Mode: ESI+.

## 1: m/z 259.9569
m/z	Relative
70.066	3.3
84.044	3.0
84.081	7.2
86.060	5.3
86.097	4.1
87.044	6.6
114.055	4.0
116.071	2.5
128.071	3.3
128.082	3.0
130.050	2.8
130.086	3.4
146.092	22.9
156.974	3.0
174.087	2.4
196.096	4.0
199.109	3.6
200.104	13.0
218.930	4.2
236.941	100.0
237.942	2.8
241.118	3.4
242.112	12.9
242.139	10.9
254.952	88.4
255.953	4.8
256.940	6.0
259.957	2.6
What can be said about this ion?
Unassigned. Elutes at 0.3 min.

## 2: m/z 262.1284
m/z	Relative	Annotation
70.065	7.4	C4H8N+
81.034	12.3	C5H5O+
84.045	8.3	C4H6NO+
84.081	20.7	C5H10N+
85.029	9.3	C4H5O2+
86.060	10.5	C4H8NO+
86.097	9.6	C5H12N+
87.044	7.8	C4H7O2+
97.028	11.6	C5H5O2+
100.076	10.2	C5H10NO+
101.060	14.2	C5H9O2+
112.076	8.8	C6H10NO+
116.071	8.1	C5H10NO2+
118.086	7.5	C5H12NO2+
128.070	10.1	C6H10NO2+
130.086	17.9	C6H12NO2+
164.930	34.5
180.066	20.4	C9H10NO3+ (C2H10O3 lost)
184.097	9.5	C9H14NO3+ (C2H6O3 lost)
202.107	20.8	C9H16NO4+ (C2H4O2 lost)
216.087	8.4	C9H14NO5+ (C2H6O lost)
216.124	19.9	C10H18NO4+ (CH2O2 lost)
226.107	14.3	C11H16NO4+ (2 H2O lost)
238.938	20.4
244.118	72.5	C11H18NO5+ (H2O lost)
244.154	8.6
256.948	18.0
262.129	100.0	precursor
What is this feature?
C11H20NO6+; most likely C11H19NO6 as [M+H]+. No structure assigned. Elutes at 0.3 min.

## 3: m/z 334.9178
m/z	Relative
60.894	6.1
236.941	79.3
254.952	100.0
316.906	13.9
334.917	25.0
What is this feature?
Likely inorganic or metal-containing ion. Elutes at 0.4 min.

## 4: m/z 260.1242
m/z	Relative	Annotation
70.066	5.5	C4H8N+
81.034	4.7	C5H5O+
84.081	26.9	C5H10N+
86.060	6.1	C4H8NO+
86.097	20.9	C5H12N+
87.044	11.5	C4H7O2+
100.076	8.0	C5H10NO+
101.060	11.6	C5H9O2+
114.055	7.4	C5H8NO2+
128.071	6.5	C6H10NO2+
129.102	7.4	C6H13N2O+
130.050	6.9	C5H8NO3+
130.086	6.6	C6H12NO2+
142.087	7.5	C7H12NO2+
144.102	8.9	C7H14NO2+
146.093	19.5	C5H12N3O2+
147.076	5.6	C5H11N2O3+
147.112	5.9	C6H15N2O2+
200.102	12.7	C8H14N3O3+ (C2H4O2 lost)
213.124	4.8
214.143	5.2
228.097	7.9	C9H14N3O4+ (CH4O lost)
236.941	43.6
242.114	7.6	C10H16N3O4+ (H2O lost)
242.137	12.7
242.175	6.1
254.952	36.6
260.124	100.0	precursor
Annotation?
C10H18N3O5+; most likely C10H17N3O5 as [M+H]+. No structure assigned. Class: Carboxylic acids and derivatives. Elutes at 0.4 min.

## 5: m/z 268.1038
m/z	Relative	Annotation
87.044	2.3
101.060	3.6
136.062	100.0	C5H6N5+ protonated adenine
137.065	2.3
150.055	62.4	C8H8NO2+
151.059	10.2
152.057	2.1
168.066	2.8
250.881	2.3
268.105	8.6	precursor
Which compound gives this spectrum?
[M+H]+ of C10H13N5O4, probably Adenosine, Nc1ncnc2c1ncn2C1OC(CO)C(O)C1O. Class: Purine nucleosides. Elutes at 0.4 min.
Possible structures for C10H13N5O4 [M+H]+ (probability): Adenosine, Nc1ncnc2c1ncn2C1OC(CO)C(O)C1O (76%) | not listed (24%)

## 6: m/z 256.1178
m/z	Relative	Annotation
55.055	10.7	C4H7+
70.066	10.6	C4H8N+
82.065	6.0	C5H8N+
83.049	7.6	C5H7O+
84.081	7.3	C5H10N+
87.044	14.4	C4H7O2+
96.081	8.6	C6H10N+
98.060	5.9	C5H8NO+
101.060	26.4	C5H9O2+
110.060	5.9	C6H8NO+
116.070	5.5	C5H10NO2+
124.039	10.0	C6H6NO2+
138.055	14.0	C7H8NO2+
152.071	13.2	C8H10NO2+
154.086	6.5	C8H12NO2+
156.066	20.6	C7H10NO3+
156.101	5.7	C8H14NO2+
169.098	6.5
194.081	5.6	C10H12NO3+ (C2H6O2 lost)
196.109	5.7	C11H16O3+•
209.092	10.6
221.091	7.0
237.942	9.4
238.109	17.5
238.143	10.2
238.938	6.2
239.104	8.1
256.119	100.0	precursor
What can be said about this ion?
C12H18NO5+; most likely C12H17NO5 as [M+H]+. No structure assigned. Elutes at 0.4 min.

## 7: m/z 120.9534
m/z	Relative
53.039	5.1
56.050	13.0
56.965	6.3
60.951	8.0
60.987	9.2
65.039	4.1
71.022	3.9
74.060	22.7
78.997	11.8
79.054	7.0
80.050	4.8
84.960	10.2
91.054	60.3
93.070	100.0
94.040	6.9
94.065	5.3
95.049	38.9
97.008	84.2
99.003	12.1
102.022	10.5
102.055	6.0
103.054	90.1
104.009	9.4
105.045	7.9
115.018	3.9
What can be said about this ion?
No annotation. Elutes at 0.4 min.

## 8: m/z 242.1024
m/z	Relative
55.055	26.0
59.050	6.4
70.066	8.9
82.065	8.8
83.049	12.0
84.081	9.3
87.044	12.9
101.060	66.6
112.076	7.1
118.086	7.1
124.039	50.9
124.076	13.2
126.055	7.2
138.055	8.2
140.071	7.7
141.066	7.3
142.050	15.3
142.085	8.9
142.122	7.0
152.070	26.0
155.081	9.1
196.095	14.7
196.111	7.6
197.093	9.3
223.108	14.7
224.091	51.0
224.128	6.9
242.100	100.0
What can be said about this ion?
Neutral losses: H2O to 224.091. Formula candidates: C11H16NO5+ 0.90. Top candidate: [M+H]+ of C11H15NO5. Under C11H16NO5+: peaks explained: 224.091 C11H14NO4+, 152.070 C8H10NO2+, 142.122 C8H16NO+, 142.085 C7H12NO2+, 142.050 C6H8NO3+, 140.071 C7H10NO2+, 138.055 C7H8NO2+, 126.055 C6H8NO2+, 124.076 C7H10NO+, 124.039 C6H6NO2+, 118.086 C5H12NO2+, 112.076 C6H10NO+, 101.060 C5H9O2+, 87.044 C4H7O2+, 84.081 C5H10N+, 83.049 C5H7O+, 82.065 C5H8N+, 70.066 C4H8N+, 59.050 C3H7O+, 55.055 C4H7+. Elutes at 0.4 min.

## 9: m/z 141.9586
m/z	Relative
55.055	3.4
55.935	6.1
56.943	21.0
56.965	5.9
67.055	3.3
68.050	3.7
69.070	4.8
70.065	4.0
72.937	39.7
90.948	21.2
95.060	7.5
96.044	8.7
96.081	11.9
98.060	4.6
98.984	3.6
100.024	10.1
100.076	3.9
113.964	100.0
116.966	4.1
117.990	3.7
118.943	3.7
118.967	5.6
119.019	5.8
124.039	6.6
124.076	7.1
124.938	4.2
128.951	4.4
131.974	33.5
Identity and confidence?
Likely iron adduct ion: FeC3H4NO2+. Elutes at 0.4 min.

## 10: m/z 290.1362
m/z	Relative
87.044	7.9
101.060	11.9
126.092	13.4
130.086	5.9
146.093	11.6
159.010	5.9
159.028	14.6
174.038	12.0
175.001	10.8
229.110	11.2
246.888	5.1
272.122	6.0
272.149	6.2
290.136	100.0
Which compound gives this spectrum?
Best ion formula, uncertain: C14H21NNaO4+. This ion alone may not settle the call. Elutes at 0.4 min.

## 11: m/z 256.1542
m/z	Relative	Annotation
51.032	5.0
55.055	12.1	C4H7+
70.066	7.8	C4H8N+
83.049	9.2	C5H7O+
86.060	5.3	C4H8NO+
87.044	14.7	C4H7O2+
101.060	20.0	C5H9O2+
126.091	8.5	C7H12NO+
140.070	13.0
152.071	7.8	C8H10NO2+
154.087	5.6	C8H12NO2+
155.082	6.4
156.065	13.0	C7H10NO3+
156.103	8.1	C8H14NO2+
169.098	6.8
170.081	6.0	C8H12NO3+ (C5H10O lost)
212.128	9.5	C11H18NO3+ (C2H4O lost)
222.077	7.4
224.125	7.0
238.071	8.5
238.107	6.7
256.155	100.0	precursor
Identity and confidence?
Best ion formula, uncertain: C13H22NO4+. This scan alone may not settle the call. Elutes at 0.4 min.
Possible structures for C13H21NO4 [M+H]+ (probability): CCCC(=NOCC)C1=C(O)CC(C)(C)OC1=O (9%) | CC=C(C)C(=O)OCC1CC[N+]2([O-])CCC(O)C12 (6%) | CC=C(C)C(=O)OC1C(O)C2CC(O)CC1N2C (6%) | not listed (79%)

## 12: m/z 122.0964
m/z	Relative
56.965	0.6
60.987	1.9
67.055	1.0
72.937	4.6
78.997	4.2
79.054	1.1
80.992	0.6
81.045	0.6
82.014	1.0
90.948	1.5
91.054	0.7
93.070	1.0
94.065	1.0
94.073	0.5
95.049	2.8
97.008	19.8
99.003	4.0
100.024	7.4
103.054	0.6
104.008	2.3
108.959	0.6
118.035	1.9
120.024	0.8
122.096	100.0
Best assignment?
The ion is C8H12N+. This scan alone may not settle the call. Elutes at 0.4 min.

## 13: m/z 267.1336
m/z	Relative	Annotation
55.055	7.3	C4H7+
72.081	2.6
83.050	3.0
87.044	4.8	C4H7O2+
98.060	5.1	C5H8NO+
101.060	8.4	C5H9O2+
116.071	9.9	C5H10NO2+
122.060	3.0
122.071	2.1
136.062	29.7
149.071	3.1
150.055	100.0	C8H8NO2+
151.058	3.7
166.085	2.4
167.081	9.4	C8H11N2O2+
168.066	3.1
196.967	2.3
205.099	2.6
267.134	44.0	precursor
What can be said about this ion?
Best ion formula, uncertain: C13H19N2O4+. This ion alone may not settle the call. Elutes at 0.4 min.

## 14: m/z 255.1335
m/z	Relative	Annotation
53.905	6.0
70.065	10.1	C4H8N+
112.075	6.1	C6H10NO+
124.076	6.0	C7H10NO+
140.070	9.4	C7H10NO2+
154.943	6.5
169.097	15.2	C8H13N2O2+ (C4H6O2 lost)
172.952	7.8
209.092	12.4	C10H13N2O3+ (C2H6O lost)
236.940	8.8
237.122	12.8
248.124	8.1
255.134	100.0	precursor
Annotation?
The ion is C12H19N2O4+. This scan alone may not settle the call. Elutes at 0.4 min.

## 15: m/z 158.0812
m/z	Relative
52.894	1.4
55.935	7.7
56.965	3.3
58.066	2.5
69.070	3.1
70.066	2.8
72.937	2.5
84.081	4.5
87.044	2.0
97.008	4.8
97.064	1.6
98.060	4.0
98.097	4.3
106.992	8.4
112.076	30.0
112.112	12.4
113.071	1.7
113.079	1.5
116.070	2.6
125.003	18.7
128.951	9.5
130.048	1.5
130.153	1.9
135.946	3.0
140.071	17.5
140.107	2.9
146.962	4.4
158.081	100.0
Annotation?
C7H12NO3+; most likely C7H11NO3 as [M+H]+. No structure assigned. Elutes at 0.5 min.

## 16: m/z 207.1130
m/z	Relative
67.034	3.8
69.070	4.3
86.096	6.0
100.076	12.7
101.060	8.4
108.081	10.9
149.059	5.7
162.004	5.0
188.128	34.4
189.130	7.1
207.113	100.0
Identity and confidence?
The ion is C11H15N2O2+. This scan alone may not settle the call. Elutes at 0.5 min.

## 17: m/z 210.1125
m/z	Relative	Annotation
55.055	21.6	C4H7+
59.050	3.1	C3H7O+
74.060	7.1	C3H8NO+
83.049	9.8	C5H7O+
84.960	3.4
87.044	6.9	C4H7O2+
98.035	2.4
101.060	48.2	C5H9O2+
110.060	74.2	C6H8NO+
111.056	2.9
111.063	3.6
113.034	2.6
123.092	4.1
124.076	7.4	C7H10NO+ (C4H6O2 lost)
136.075	2.9
140.070	3.0	C7H10NO2+ (C4H6O lost)
150.055	12.6	C8H8NO2+ (C3H8O lost)
152.071	18.7	C8H10NO2+ (C3H6O lost)
164.071	3.8	C9H10NO2+ (C2H6O lost)
166.085	3.0	C9H12NO2+ (C2H4O lost)
186.965	4.8
187.917	12.5
191.935	3.5
192.065	13.0
192.102	6.0	C11H14NO2+ (H2O lost)
193.096	3.1
205.927	8.6
210.113	100.0	precursor
Identity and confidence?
C11H16NO3+; most likely C11H15NO3 as [M+H]+. No structure assigned. Elutes at 0.5 min.

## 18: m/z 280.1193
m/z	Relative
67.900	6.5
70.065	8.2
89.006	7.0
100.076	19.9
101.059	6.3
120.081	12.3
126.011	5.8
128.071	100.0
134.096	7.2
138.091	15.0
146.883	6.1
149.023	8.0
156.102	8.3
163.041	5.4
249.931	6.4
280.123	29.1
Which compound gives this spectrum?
Fragments with one fitting formula: 156.102 C8H14NO2+, 149.023 C8H5O3+, 138.091 C8H12NO+, 134.096 C9H12N+, 128.071 C6H10NO2+, 120.081 C8H10N+, 101.059 C5H9O2+, 100.076 C5H10NO+, 70.065 C4H8N+. Elutes at 0.5 min.

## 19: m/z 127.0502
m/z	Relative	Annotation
55.055	1.4	C4H7+ (CN2O2 lost)
55.935	5.5
56.050	1.7	C3H6N+ (C2HNO2 lost)
56.965	2.4
57.935	1.5
67.935	4.2
70.065	2.5
71.049	1.8	C4H7O+ (CN2O lost)
81.034	2.4
81.045	2.3	C4H5N2+ (CH2O2 lost)
81.070	2.7
82.014	1.4
82.029	2.5	C4H4NO+ (CH3NO lost)
82.065	8.5
84.045	12.9	C4H6NO+ (HNCO lost)
84.960	5.4
85.946	1.6
86.993	1.8
98.060	1.4
100.024	4.4
100.076	8.7
105.003	5.2
109.040	7.7	C5H5N2O+ (H2O lost)
110.024	26.6	C5H4NO2+ (NH3 lost)
110.060	1.7
118.035	2.2
123.014	1.5
127.050	100.0	precursor
Annotation?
[M+H]+ of C5H6N2O2, probably Thymine, Cc1cnc(O)nc1O. Class: Diazines. Elutes at 0.5 min.
Possible structures for C5H6N2O2 [M+H]+ (probability): Thymine, Cc1cnc(O)nc1O (84%) | not listed (16%)

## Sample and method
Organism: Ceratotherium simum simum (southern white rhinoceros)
Instrument: Q Exactive
This injection: method: C18 reverse phase, positive ESI, Q Exactive; health: healthy; material: feces; latitude and longitude as deposited: 32.88 N, 117.23 W; sex: female; extract: methanol-water (1:1); setting: zoo
Data set: SD Zoo - Rhino fecal samples 2019
Tags: Rhino, fecal
